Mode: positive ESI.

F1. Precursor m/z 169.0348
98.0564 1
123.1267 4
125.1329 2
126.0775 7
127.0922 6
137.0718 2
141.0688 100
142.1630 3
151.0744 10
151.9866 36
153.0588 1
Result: Ion formula probably C5H5N4O3+. This scan alone may not settle the call. Much of the strong signal is not assigned to this ion. Elutes at 3.6 min.

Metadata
Sample origin: Homo sapiens
Acquired on: LTQ Orbitrap Velos (Thermo Scientific)
Preparation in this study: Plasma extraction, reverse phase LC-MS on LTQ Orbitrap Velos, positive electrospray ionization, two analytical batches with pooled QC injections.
Material: maternal plasma
Study: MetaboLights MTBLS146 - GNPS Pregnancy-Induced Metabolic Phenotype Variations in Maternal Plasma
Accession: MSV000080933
